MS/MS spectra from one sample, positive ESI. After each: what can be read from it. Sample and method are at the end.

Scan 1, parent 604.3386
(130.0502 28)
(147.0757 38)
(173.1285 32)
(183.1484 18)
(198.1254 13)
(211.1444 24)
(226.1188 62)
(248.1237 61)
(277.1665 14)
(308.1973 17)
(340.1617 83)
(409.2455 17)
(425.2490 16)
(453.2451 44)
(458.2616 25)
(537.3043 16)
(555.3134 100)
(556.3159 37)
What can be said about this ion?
By mass alone: 130.0502 C5H8NO3+. RT 249 s.

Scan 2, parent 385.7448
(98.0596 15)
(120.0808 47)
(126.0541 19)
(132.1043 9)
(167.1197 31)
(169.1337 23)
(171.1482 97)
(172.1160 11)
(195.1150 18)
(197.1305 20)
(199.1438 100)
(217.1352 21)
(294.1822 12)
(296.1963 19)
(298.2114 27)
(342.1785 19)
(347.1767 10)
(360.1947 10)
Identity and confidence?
By mass alone: 120.0808 C8H10N+. Possible markers: 120.0808 (phenylalanine immonium). RT 316 s.

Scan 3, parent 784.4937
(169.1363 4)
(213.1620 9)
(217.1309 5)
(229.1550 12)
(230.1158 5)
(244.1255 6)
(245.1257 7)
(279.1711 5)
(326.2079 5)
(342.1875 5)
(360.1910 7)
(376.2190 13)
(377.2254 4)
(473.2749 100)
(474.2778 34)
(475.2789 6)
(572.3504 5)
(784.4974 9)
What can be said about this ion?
Likely formula C41H65N7O8 ([M+H]+, ion C41H66N7O8+). Estimated probability 0.81. RT 332 s.
Assigned peaks: m/z 213.1620 C16H21+; m/z 229.1550 C11H21N2O3+; m/z 244.1255 C5H18N5O6+; m/z 279.1711 C15H23N2O3+; m/z 376.2190 C15H30N5O6+; m/z 784.4974 precursor

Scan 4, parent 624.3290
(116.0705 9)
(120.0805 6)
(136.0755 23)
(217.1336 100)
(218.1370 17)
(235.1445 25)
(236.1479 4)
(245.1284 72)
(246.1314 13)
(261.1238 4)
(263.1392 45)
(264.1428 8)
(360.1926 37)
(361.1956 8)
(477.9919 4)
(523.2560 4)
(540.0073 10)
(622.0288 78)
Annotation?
By mass alone: 120.0805 C8H10N+, 116.0705 C5H10NO2+. RT 263 s.

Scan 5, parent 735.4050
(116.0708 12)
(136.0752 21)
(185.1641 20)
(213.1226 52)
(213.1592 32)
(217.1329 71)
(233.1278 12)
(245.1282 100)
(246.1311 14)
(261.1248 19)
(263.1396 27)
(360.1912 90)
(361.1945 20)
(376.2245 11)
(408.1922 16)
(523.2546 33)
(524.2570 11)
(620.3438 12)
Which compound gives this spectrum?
[M+H]+ of C39H54N6O8; a weak lead is CC(C)CC(N)C(=O)NC(C(=O)NC(Cc1ccc(O)cc1)C(=O)N1CCCC1C(=O)NC(Cc1ccccc1)C(=O)N1CCCC1C(=O)O)C(C)C or something close to it. Class: Polypeptides. Estimated probability 0.52. RT 289 s.
Assigned peaks: m/z 116.0708 C5H10NO2+; m/z 136.0752 C8H10NO+; m/z 185.1641 C10H21N2O+; m/z 213.1226 C10H17N2O3+; m/z 213.1592 C11H21N2O2+; m/z 217.1329 C13H17N2O+; m/z 233.1278 C13H17N2O2+; m/z 245.1282 C14H17N2O2+; m/z 263.1396 C14H19N2O3+; m/z 360.1912 C19H26N3O4+; m/z 620.3438 C34H46N5O6+
Structure candidates for C39H54N6O8 [M+H]+, most likely first: CC(C)CC(N)C(=O)NC(C(=O)NC(Cc1ccc(O)cc1)C(=O)N1CCCC1C(=O)NC(Cc1ccccc1)C(=O)N1CCCC1C(=O)O)C(C)C 0.38; CCC(C)C(NC(=O)C(N)C(C)C)C(=O)NC(Cc1ccc(O)cc1)C(=O)N1CCCC1C(=O)NC(Cc1ccccc1)C(=O)N1CCCC1C(=O)O (in silico) 0.03; none of these 0.59

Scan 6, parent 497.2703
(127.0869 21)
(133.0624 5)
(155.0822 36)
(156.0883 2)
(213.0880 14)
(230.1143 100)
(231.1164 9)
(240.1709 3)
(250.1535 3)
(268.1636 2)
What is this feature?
[M+H]+ of C22H36N6O7; a weak lead is CCC(C)C(NC(=O)C1CCCN1C(=O)CN)C(=O)N1CCCC1C(=O)NC(CC(N)=O)C(=O)O or something close to it. Estimated probability 0.52. RT 133 s.
Assigned peaks: m/z 127.0869 C6H11N2O+; m/z 155.0822 C7H11N2O2+; m/z 230.1143 C9H16N3O4+
Structure candidates for C22H36N6O7 [M+H]+, most likely first: CCC(C)C(NC(=O)C1CCCN1C(=O)CN)C(=O)N1CCCC1C(=O)NC(CC(N)=O)C(=O)O 0.30; CC(C)CC(NC(=O)C1CCCN1C(=O)CN)C(=O)N1CCCC1C(=O)NC(CC(N)=O)C(=O)O (in silico) 0.10; none of these 0.60

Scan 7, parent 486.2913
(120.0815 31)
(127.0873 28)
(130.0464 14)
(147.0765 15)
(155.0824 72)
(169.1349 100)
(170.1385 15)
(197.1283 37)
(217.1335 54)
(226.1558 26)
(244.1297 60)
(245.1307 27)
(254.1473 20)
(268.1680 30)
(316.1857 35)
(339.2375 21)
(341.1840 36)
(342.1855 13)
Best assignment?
Likely formula C22H39N5O7 ([M+H]+, ion C22H40N5O7+). Estimated probability 0.92. RT 172 s.
Assigned peaks: m/z 120.0815 C8H10N+; m/z 127.0873 C6H11N2O+; m/z 147.0765 C5H11N2O3+; m/z 155.0824 C7H11N2O2+; m/z 197.1283 C10H17N2O2+; m/z 217.1335 C13H17N2O+; m/z 226.1558 C11H20N3O2+; m/z 244.1297 C10H18N3O4+; m/z 316.1857 C14H26N3O5+

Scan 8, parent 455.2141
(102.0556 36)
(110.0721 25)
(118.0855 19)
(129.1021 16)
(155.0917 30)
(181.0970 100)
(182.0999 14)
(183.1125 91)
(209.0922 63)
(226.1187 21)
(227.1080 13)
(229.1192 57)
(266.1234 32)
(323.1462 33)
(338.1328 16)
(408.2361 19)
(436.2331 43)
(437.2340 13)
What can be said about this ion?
Likely formula C20H32N4O9 ([M+H-H2O]+, ion C20H31N4O8+). This scan alone may not settle the call. Estimated probability 0.83. RT 183 s.
Assigned peaks: m/z 102.0556 C4H8NO2+; m/z 110.0721 C5H8N3+; m/z 118.0855 C5H12NO2+; m/z 129.1021 C6H13N2O+; m/z 155.0917 C6H11N4O+; m/z 181.0970 C9H13N2O2+; m/z 183.1125 C9H15N2O2+; m/z 209.0922 C10H13N2O3+; m/z 226.1187 C10H16N3O3+; m/z 227.1080 C15H15O2+; m/z 229.1192 C10H17N2O4+; m/z 266.1234 C10H20NO7+; m/z 338.1328 C15H20N3O6+
Structure candidates for C20H32N4O9 [M+H-H2O]+, most likely first: CC(C)C(NC(=O)C(CCC(=O)O)NC(=O)C1CCCN1C(=O)C(N)CCC(=O)O)C(=O)O (in silico) 0.13; none of these 0.87

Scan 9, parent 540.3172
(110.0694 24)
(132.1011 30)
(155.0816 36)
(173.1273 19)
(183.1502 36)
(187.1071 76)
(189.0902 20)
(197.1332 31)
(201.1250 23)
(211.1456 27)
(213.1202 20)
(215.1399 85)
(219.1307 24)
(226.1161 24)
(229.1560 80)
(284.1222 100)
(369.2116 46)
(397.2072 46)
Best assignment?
Not annotated. RT 295 s.

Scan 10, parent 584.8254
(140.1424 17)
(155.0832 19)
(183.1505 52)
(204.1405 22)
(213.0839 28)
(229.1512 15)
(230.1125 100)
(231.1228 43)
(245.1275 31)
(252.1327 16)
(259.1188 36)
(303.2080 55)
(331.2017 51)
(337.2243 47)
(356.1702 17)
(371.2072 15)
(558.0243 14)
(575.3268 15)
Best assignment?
By mass alone: 140.1424 C9H18N+. RT 340 s.

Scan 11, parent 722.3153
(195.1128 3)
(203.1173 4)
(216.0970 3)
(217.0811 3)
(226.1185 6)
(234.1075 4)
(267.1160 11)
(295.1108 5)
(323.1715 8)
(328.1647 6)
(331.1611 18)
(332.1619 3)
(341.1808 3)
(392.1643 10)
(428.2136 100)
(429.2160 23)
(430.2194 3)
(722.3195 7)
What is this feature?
Likely formula C32H47N7O10S ([M+H]+, ion C32H48N7O10S+). Estimated probability 0.81. RT 202 s.
Assigned peaks: m/z 203.1173 C12H15N2O+; m/z 226.1185 C10H16N3O3+; m/z 722.3195 precursor
Structure candidates for C32H47N7O10S [M+H]+, most likely first: CS(=O)CCC(N)C(=O)NC(Cc1ccccc1)C(=O)N1CCCC1C(=O)N1CCCC1C(=O)NC(CCC(N)=O)C(=O)NC(CO)C(=O)O (in silico) 0.20; none of these 0.80

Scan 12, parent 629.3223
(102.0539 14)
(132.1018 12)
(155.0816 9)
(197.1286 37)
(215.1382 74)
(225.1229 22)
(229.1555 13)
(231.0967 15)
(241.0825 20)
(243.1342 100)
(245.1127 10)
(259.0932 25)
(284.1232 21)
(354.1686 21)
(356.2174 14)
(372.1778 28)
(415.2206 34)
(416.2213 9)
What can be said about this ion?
By mass alone: 102.0539 C4H8NO2+. RT 211 s.

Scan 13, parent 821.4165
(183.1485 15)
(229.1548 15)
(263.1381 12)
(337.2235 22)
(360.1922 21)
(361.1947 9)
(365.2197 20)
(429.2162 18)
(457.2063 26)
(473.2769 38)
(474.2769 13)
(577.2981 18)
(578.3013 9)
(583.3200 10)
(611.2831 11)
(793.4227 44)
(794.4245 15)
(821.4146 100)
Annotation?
Likely formula C41H56N8O10 ([M+H]+, ion C41H57N8O10+). Estimated probability 0.74. RT 343 s.
Assigned peaks: m/z 183.1485 C10H19N2O+; m/z 229.1548 C11H21N2O3+; m/z 793.4227 C40H57N8O9+ (CO lost); m/z 821.4146 precursor

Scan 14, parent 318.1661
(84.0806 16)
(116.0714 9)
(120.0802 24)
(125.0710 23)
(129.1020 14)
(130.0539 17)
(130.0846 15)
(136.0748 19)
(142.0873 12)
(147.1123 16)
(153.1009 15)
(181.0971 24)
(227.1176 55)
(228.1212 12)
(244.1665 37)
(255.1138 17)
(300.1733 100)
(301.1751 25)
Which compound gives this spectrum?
Tentative composition C13H24N3O6+. This scan alone may not settle the call. RT 122 s.

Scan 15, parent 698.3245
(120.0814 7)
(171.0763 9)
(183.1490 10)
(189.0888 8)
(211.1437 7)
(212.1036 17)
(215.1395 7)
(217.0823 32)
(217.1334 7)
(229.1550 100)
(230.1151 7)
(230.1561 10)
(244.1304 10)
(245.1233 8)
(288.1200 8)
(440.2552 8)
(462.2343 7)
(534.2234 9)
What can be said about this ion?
By mass alone: 120.0814 C8H10N+. RT 284 s.

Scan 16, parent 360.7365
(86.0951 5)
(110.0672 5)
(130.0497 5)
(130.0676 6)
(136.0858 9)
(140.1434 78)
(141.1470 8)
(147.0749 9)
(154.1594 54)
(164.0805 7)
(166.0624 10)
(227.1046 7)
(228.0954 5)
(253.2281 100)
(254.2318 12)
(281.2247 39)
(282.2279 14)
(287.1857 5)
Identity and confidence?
By mass alone: 154.1594 C10H20N+, 147.0749 C5H11N2O3+, 140.1434 C9H18N+, 130.0497 C5H8NO3+, 86.0951 C5H12N+. RT 306 s.

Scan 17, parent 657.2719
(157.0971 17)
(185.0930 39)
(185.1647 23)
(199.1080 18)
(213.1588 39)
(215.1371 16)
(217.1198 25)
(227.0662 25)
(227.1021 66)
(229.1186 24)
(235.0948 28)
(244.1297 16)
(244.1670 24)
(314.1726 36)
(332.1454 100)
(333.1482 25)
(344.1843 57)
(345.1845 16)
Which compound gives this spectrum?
Likely formula C27H40N6O13 ([M+H]+, ion C27H41N6O13+). This scan alone may not settle the call. Estimated probability 0.89. RT 170 s.
Assigned peaks: m/z 157.0971 C7H13N2O2+; m/z 185.0930 C8H13N2O3+; m/z 185.1647 C10H21N2O+; m/z 199.1080 C9H15N2O3+; m/z 213.1588 C11H21N2O2+; m/z 244.1297 C10H18N3O4+
Structure candidates for C27H40N6O13 [M+H]+, most likely first: CC(C)C(NC(=O)C(CC(=O)O)NC(=O)C1CCC(=O)N1)C(=O)N1CCCC1C(=O)NC(CO)C(=O)NC(CCC(=O)O)C(=O)O (in silico) 0.18; none of these 0.82

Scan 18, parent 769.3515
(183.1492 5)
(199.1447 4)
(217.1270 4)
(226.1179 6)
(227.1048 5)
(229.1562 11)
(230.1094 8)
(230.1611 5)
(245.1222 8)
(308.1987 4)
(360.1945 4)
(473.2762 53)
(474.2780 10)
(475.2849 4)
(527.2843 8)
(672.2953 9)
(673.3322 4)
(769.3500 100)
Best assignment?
Likely formula C39H50N6O9 ([M+Na]+, ion C39H50N6NaO9+). This ion alone may not settle the call. Estimated probability 0.86. RT 321 s.
Assigned peaks: m/z 183.1492 C10H19N2O+; m/z 217.1270 C6H18N4NaO3+; m/z 769.3500 precursor

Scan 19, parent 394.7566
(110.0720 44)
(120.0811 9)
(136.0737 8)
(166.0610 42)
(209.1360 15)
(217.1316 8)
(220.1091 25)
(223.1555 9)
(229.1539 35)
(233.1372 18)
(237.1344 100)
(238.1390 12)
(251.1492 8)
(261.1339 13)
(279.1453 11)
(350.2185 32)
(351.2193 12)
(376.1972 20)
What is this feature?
By mass alone: 120.0811 C8H10N+. RT 286 s.

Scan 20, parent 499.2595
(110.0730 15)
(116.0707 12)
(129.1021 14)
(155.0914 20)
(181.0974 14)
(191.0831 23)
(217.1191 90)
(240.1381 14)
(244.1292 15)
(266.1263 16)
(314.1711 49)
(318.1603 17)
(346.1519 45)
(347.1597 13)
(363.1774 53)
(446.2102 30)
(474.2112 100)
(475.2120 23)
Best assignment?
By mass alone: 116.0707 C5H10NO2+. RT 200 s.

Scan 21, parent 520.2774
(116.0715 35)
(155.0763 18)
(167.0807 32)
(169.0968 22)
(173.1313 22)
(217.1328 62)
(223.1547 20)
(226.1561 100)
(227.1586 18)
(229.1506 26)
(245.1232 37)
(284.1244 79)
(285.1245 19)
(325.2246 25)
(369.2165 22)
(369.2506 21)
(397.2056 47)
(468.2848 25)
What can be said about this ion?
By mass alone: 116.0715 C5H10NO2+. RT 313 s.

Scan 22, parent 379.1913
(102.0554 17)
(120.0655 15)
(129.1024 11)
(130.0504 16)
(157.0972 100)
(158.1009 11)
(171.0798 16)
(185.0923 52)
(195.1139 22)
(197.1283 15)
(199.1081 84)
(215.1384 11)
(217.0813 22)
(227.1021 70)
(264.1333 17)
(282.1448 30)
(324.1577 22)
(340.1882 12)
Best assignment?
Tentative composition C16H28N4NaO5+. This ion alone may not settle the call. Estimated probability 0.62. RT 170 s.
Assigned peaks: m/z 102.0554 C4H8NO2+; m/z 120.0655 C4H10NO3+; m/z 129.1024 C6H13N2O+; m/z 130.0504 C5H8NO3+; m/z 171.0798 C12H11O+; m/z 215.1384 C10H19N2O3+; m/z 217.0813 C8H13N2O5+; m/z 282.1448 C13H20N3O4+ (C3H8NNaO lost); m/z 324.1577 C15H22N3O5+ (CH6NNa lost); m/z 340.1882 C16H26N3O5+ (H2NNa lost)

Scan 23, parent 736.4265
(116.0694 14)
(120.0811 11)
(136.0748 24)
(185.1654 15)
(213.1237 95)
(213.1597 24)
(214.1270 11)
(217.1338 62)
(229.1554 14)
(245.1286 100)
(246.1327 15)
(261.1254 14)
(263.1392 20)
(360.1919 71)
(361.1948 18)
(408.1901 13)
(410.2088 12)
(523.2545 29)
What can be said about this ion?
By mass alone: 120.0811 C8H10N+, 116.0694 C5H10NO2+. RT 287 s.

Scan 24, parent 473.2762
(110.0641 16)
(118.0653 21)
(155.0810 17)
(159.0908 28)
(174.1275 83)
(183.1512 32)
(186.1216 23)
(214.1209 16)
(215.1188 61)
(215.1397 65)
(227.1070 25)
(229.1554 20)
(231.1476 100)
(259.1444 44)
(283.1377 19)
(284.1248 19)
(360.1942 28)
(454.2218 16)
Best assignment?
Tentative composition C25H37N4O5+. This scan alone may not settle the call. Estimated probability 0.70. RT 297 s.
Assigned peaks: m/z 118.0653 C8H8N+; m/z 155.0810 C7H11N2O2+; m/z 159.0908 C10H11N2+; m/z 174.1275 C12H16N+; m/z 215.1188 C13H15N2O+; m/z 215.1397 C10H19N2O3+; m/z 227.1070 C15H15O2+; m/z 229.1554 C11H21N2O3+; m/z 231.1476 C14H19N2O+; m/z 259.1444 C15H19N2O2+; m/z 283.1377 C12H19N4O4+; m/z 284.1248 C12H18N3O5+

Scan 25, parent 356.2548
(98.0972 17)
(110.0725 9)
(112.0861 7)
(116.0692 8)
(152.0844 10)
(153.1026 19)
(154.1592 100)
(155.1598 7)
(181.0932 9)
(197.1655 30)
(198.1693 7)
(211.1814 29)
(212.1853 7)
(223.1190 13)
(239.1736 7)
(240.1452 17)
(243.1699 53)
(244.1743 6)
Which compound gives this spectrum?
Likely formula C18H33N3O4 ([M+H]+, ion C18H34N3O4+). This scan alone may not settle the call. Estimated probability 0.74. RT 252 s.
Assigned peaks: m/z 98.0972 C6H12N+; m/z 112.0861 C5H10N3+; m/z 116.0692 C5H10NO2+; m/z 153.1026 C8H13N2O+; m/z 154.1592 C10H20N+; m/z 197.1655 C11H21N2O+; m/z 211.1814 C12H23N2O+; m/z 239.1736 C13H23N2O2+; m/z 243.1699 C12H23N2O3+

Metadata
Sample origin: Staphylococcus aureus
Instrument: impact
Study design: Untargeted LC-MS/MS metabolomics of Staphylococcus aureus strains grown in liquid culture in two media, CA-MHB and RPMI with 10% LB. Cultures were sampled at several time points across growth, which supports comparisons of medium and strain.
Medium: CA-MHB
Time: 3.5 h
Method: positive polarity, MS2
Strain: TCH1516
Title: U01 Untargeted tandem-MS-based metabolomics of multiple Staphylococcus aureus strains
